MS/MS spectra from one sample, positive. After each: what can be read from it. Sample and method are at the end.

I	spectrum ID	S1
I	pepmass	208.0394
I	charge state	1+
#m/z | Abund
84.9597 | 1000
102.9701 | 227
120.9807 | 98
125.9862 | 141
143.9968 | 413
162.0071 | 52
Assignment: Likely calcium adduct ion: CaC7H10N3O2+. Confidence 0.80. Retention 3.8 min.

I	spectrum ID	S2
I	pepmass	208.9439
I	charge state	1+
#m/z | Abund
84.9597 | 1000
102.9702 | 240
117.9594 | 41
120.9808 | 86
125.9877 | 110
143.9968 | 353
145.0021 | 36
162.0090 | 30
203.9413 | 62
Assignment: Likely inorganic or metal-containing ion. Confidence 0.80. Retention 3.8 min.

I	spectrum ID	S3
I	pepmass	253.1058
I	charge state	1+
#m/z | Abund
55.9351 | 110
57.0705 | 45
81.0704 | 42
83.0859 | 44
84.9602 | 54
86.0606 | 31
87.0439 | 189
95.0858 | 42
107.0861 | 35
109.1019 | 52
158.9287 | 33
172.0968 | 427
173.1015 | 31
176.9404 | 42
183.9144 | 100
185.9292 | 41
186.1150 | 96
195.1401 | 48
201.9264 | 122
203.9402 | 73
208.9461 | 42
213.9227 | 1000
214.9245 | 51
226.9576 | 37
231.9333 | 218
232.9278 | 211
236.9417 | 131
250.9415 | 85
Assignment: Formula: undetermined. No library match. Retention 3.9 min.

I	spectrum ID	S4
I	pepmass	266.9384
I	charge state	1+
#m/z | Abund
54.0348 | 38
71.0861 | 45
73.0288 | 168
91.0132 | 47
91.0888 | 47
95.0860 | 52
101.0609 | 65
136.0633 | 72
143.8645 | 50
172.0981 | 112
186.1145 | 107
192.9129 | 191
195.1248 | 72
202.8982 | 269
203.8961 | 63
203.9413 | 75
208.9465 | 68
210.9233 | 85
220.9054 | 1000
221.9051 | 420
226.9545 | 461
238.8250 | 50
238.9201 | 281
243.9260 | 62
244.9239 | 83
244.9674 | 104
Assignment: Likely inorganic or metal-containing ion. Confidence 0.80. Retention 3.9 min.

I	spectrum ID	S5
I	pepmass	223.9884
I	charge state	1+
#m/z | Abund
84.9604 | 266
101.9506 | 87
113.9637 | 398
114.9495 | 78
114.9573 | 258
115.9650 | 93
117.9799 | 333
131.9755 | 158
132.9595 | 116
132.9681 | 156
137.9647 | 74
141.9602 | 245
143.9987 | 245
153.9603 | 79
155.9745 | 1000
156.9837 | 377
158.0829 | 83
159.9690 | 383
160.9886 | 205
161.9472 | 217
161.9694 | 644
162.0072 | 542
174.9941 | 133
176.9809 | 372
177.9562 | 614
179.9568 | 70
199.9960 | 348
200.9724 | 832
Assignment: Likely inorganic or metal-containing ion. Confidence 0.65. Retention 4.1 min.

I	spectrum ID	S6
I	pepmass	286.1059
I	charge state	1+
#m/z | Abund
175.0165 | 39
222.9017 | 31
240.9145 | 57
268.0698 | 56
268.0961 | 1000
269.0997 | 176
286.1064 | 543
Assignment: Losses from the precursor: H2O to 268.0961. Likely Coumarin 343, O=C(O)c1cc2cc3c4c(c2oc1=O)CCCN4CCC3 (C16H15NO4, [M+H]+). Likely class: Coumarins and derivatives. Confidence 0.76. Retention 4.1 min.
Chance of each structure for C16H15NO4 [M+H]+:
Coumarin 343, O=C(O)c1cc2cc3c4c(c2oc1=O)CCCN4CCC3: 76%
something else: 24%

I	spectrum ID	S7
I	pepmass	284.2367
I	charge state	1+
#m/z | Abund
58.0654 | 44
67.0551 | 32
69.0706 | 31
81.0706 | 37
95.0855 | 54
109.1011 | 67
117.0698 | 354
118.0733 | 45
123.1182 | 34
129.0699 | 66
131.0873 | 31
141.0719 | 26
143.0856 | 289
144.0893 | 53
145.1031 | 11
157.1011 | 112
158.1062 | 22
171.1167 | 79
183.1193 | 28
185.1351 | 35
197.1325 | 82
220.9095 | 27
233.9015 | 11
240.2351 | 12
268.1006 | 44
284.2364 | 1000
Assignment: Ion C20H30N+, likely [M+H]+ of C20H29N; structure open. Confidence 0.89. Retention 4.2 min.
Chance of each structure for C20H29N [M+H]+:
CN(C)CCC=C1c2ccccc2CCC2CCCCC12: 28%
something else: 72%

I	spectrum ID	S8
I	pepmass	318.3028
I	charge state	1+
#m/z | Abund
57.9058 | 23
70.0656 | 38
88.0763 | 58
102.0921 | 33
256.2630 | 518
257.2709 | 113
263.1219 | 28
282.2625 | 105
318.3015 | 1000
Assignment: Formula: undetermined. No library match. Retention 4.2 min.

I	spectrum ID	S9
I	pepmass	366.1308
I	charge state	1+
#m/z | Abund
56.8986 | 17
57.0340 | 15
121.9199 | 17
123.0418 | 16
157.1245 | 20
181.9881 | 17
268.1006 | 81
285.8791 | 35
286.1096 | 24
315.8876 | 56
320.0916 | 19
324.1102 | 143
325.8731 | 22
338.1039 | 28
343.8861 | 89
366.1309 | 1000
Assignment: Composition C19H21NNaO5+; not identified further. Another ion of the same compound would help confirm this. Retention 4.2 min.

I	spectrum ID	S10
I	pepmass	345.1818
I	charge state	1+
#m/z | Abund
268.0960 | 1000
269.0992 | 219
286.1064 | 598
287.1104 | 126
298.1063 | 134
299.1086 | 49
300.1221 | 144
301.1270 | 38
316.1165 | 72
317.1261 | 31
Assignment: Ion formula probably C19H25N2O4+. This scan alone may not settle the call. Confidence 0.71. Retention 4.2 min.
Chance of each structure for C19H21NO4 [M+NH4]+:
CC(C)OC(=O)c1cc2cc3c4c(c2oc1=O)CCCN4CCC3: 27%
something else: 73%

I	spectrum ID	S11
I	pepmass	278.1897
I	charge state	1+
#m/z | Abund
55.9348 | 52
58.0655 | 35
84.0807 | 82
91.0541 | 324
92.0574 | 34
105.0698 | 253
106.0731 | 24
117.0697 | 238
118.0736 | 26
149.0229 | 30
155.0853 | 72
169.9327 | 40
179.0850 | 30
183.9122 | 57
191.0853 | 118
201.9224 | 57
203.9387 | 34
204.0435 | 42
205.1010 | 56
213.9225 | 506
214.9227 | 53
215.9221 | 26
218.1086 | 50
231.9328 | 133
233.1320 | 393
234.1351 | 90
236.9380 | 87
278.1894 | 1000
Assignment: Losses from the precursor: C2H7N to 233.1320. Composition C20H24N+; not identified further. Likely class: Dibenzocycloheptenes. Confidence 1.00. Retention 4.2 min.

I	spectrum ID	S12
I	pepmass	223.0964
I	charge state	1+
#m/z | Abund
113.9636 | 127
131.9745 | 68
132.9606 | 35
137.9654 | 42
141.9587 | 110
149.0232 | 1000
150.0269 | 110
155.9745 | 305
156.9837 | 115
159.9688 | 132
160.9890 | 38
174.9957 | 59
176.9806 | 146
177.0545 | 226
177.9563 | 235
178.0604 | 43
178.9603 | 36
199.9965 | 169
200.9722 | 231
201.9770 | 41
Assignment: Losses from the precursor: C2H6O to 177.0545. [M+H]+ of C12H14O4: Diethyl phthalate, CCOC(=O)c1ccccc1C(=O)OCC. Much of the strong signal is not assigned to this ion. Retention 4.2 min.

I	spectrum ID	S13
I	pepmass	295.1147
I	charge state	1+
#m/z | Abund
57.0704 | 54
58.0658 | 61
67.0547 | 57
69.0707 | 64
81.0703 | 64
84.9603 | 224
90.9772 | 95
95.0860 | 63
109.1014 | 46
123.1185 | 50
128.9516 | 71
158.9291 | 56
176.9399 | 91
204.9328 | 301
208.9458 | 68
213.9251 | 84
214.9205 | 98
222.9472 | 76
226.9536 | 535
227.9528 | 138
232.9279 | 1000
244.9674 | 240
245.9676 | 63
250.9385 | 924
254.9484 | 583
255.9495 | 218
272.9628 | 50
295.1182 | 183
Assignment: Formula: undetermined. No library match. Retention 4.3 min.

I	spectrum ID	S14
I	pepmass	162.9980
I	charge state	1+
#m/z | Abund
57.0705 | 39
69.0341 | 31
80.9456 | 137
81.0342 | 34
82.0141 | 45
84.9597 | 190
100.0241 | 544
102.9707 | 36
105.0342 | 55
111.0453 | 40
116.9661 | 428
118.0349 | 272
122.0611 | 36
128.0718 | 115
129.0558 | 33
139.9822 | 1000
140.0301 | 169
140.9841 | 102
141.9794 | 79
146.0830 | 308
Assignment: Likely inorganic or metal-containing ion. This scan alone may not settle the call. Confidence 0.78. Retention 4.3 min.

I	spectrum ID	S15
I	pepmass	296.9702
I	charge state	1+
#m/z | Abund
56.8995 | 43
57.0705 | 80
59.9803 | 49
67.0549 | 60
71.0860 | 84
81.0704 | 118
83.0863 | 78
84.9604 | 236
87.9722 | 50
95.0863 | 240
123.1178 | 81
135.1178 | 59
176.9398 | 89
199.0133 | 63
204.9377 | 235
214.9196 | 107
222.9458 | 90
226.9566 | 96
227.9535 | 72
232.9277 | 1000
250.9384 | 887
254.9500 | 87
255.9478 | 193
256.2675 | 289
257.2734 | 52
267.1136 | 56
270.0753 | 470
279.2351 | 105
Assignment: Formula: undetermined. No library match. Retention 4.3 min.

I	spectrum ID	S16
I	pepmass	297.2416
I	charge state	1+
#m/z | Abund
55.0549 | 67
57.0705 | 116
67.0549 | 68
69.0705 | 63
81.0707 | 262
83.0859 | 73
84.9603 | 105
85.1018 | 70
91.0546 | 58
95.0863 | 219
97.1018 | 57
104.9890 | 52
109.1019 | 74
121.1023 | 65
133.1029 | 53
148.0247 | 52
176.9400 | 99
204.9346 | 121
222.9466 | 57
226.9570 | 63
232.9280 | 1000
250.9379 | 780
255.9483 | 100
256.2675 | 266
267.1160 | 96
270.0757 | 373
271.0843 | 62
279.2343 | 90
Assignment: Composition C18H33O3+; not identified further. Much of the strong signal is not assigned to this ion. Retention 4.3 min.

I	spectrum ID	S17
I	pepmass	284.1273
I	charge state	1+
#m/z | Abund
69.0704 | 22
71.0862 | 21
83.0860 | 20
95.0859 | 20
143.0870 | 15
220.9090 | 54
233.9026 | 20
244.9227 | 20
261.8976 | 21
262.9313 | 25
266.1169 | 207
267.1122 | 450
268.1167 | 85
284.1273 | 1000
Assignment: Losses from the precursor: H2O to 266.1169. Ion formula probably C17H18NO3+. The call may need more than this one scan. Retention 4.3 min.

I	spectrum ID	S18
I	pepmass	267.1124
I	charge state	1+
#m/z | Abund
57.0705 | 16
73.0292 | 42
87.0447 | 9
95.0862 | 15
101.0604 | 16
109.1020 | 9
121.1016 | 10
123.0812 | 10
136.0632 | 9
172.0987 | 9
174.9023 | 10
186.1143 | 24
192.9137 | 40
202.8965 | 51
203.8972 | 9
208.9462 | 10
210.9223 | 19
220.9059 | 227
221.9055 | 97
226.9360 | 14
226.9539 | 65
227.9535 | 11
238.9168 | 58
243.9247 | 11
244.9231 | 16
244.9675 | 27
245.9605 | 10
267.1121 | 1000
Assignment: Formula: undetermined. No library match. Retention 4.3 min.

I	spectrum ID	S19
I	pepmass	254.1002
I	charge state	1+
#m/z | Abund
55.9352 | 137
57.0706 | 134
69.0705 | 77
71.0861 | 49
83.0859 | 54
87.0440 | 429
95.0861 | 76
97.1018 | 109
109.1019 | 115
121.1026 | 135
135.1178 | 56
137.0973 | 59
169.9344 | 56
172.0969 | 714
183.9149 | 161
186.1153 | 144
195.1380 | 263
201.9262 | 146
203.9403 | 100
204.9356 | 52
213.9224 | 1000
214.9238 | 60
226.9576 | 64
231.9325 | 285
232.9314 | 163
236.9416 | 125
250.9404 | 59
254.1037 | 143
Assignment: Ion formula probably C10H17NNaO5+. Much of the strong signal is not assigned to this ion. Retention 4.4 min.

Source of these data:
Instrument: Q Exactive
Preparation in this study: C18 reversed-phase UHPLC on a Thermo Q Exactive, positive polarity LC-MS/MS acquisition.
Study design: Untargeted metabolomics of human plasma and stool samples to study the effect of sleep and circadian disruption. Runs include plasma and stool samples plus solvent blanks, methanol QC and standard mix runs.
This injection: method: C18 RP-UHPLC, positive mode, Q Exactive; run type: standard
Project: ONR HumanStudy
